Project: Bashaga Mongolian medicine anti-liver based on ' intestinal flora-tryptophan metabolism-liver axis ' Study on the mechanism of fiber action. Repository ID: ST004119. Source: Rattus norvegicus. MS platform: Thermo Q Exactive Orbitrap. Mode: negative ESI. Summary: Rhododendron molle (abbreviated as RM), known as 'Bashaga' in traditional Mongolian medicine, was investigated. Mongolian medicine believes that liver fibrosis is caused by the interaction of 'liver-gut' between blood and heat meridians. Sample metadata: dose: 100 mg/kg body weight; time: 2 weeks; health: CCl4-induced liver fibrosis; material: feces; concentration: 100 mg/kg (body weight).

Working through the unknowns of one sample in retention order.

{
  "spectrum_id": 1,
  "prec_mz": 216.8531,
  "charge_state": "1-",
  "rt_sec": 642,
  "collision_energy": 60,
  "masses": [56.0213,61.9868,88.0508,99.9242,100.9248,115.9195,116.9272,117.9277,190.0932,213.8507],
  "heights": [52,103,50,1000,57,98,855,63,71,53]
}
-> Reads as inorganic or metal-containing ion. (p = 0.80)

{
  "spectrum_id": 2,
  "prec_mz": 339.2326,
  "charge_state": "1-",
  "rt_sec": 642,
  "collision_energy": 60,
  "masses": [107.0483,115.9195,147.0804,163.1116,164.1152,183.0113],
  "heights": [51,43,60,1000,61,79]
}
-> Likely formula C23H32O2 ([M-H]-, ion C23H31O2-).

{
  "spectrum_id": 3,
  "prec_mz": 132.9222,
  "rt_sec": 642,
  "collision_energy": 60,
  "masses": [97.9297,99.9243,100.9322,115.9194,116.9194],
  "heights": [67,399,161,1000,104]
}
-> Reads as inorganic or metal-containing ion. (p = 0.80)

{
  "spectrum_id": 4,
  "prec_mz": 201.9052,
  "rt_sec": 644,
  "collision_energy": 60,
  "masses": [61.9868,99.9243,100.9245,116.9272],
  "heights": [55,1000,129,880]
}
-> Reads as inorganic or metal-containing ion. (p = 0.80)

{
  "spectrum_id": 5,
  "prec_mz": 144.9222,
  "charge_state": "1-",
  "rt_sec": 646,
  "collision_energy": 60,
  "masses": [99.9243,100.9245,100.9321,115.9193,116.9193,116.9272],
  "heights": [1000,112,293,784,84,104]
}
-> Reads as inorganic or metal-containing ion. (p = 0.80)

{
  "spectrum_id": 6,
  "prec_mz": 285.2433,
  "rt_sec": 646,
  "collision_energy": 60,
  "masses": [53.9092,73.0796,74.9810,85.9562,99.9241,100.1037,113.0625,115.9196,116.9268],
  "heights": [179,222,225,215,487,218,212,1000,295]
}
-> Ion formula probably C17H33O3-. A better scan would help confirm this. Some main peaks are unassigned, so the spectrum may be mixed.

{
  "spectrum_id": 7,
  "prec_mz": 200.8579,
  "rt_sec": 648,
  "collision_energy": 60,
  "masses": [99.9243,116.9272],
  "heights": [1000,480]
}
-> Reads as inorganic or metal-containing ion. (p = 0.80)

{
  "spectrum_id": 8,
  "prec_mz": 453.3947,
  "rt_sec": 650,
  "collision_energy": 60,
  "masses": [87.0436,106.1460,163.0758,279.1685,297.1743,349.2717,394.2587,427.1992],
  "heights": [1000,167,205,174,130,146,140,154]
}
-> Ion formula probably C28H53O4-. A better scan would help confirm this. Some main peaks are unassigned, so the spectrum may be mixed.

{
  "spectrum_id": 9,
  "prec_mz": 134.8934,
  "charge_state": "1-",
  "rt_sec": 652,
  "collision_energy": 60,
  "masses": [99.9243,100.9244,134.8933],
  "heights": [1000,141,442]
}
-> Reads as inorganic or metal-containing ion. A better scan would help confirm this. (p = 0.78)

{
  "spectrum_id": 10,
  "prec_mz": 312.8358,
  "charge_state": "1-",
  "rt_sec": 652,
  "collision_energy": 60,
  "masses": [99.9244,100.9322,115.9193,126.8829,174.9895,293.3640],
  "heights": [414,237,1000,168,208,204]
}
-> Reads as inorganic or metal-containing ion. (p = 0.80)

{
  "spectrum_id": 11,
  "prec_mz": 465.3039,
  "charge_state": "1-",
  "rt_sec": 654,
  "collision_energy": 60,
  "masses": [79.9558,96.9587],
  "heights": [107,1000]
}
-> [M-H]- of C27H46O4S; best candidate, uncertain: cholesterol sulfate, CC(C)CCCC(C)C1CCC2C3CC=C4CC(OS(=O)(=O)O)CCC4(C)C3CCC12C.

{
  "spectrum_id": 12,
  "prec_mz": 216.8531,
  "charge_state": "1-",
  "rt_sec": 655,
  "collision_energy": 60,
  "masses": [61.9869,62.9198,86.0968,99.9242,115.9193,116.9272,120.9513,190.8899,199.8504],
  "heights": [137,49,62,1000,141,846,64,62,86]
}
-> Reads as inorganic or metal-containing ion. (p = 0.80)

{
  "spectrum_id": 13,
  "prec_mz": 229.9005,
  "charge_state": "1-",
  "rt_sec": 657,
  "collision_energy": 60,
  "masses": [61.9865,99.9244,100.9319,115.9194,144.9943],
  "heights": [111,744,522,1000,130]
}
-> Reads as inorganic or metal-containing ion. (p = 0.80)

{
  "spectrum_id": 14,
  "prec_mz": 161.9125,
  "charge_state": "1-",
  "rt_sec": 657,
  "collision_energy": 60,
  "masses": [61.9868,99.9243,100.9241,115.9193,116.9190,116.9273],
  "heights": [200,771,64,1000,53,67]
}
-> Reads as inorganic or metal-containing ion. (p = 0.80)

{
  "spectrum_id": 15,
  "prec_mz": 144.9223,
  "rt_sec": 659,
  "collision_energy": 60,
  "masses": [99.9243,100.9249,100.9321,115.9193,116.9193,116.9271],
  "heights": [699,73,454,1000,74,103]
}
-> Reads as inorganic or metal-containing ion. (p = 0.80)

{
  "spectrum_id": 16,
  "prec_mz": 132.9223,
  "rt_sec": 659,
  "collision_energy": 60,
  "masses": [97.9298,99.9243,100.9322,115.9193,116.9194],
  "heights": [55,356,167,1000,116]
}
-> Reads as inorganic or metal-containing ion. (p = 0.80)

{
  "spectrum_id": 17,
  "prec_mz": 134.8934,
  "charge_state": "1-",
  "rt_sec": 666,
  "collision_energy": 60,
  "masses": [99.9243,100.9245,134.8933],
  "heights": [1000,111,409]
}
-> Reads as inorganic or metal-containing ion. (p = 0.80)

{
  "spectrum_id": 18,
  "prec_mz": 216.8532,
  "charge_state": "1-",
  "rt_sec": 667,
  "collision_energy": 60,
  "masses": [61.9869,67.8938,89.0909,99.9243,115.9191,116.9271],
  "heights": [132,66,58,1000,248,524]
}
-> Reads as inorganic or metal-containing ion. (p = 0.80)

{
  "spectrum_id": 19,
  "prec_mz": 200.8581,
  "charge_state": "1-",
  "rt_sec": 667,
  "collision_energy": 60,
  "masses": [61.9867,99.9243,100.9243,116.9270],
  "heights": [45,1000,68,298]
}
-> Reads as inorganic or metal-containing ion. (p = 0.80)

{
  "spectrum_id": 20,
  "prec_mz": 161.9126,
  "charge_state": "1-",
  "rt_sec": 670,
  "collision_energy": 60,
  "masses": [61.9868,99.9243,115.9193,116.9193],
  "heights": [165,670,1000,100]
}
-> Reads as inorganic or metal-containing ion. (p = 0.80)

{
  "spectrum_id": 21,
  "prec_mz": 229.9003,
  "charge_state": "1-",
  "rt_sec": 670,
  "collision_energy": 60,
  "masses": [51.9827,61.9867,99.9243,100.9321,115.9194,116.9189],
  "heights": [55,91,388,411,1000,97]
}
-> Reads as inorganic or metal-containing ion. (p = 0.80)

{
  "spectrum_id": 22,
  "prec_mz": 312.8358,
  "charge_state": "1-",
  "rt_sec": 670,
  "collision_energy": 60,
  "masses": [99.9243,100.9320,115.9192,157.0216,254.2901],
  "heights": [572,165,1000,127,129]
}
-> Reads as inorganic or metal-containing ion. (p = 0.80)

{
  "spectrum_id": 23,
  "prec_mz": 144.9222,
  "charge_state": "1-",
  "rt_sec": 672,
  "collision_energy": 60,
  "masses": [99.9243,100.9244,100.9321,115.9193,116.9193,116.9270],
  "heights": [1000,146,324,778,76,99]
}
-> Reads as inorganic or metal-containing ion. (p = 0.80)

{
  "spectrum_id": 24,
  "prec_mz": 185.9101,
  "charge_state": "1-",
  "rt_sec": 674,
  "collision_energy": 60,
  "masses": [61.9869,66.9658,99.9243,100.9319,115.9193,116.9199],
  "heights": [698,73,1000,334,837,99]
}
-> Reads as inorganic or metal-containing ion. (p = 0.80)

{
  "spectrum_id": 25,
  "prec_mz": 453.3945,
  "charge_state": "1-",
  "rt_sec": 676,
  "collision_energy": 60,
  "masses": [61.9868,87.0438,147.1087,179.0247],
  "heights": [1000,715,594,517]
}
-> Ion formula probably C28H53O4-. Some main peaks are unassigned, so the spectrum may be mixed.

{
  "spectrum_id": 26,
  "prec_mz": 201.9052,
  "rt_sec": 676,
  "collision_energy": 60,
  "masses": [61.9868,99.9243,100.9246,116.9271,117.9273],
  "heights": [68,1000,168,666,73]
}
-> Reads as inorganic or metal-containing ion. (p = 0.80)

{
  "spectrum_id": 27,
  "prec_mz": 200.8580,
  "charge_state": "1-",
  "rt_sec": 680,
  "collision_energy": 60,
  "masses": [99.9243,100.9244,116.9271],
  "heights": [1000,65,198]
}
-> Reads as inorganic or metal-containing ion. (p = 0.80)

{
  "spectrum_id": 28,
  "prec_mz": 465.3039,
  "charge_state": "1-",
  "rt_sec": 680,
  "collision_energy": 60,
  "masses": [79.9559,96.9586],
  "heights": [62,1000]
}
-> Composition C27H45O4S-; not identified further.

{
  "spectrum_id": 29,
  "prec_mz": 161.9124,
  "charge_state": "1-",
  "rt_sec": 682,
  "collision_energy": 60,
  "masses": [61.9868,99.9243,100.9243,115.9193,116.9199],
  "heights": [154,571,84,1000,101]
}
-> Reads as inorganic or metal-containing ion. (p = 0.80)
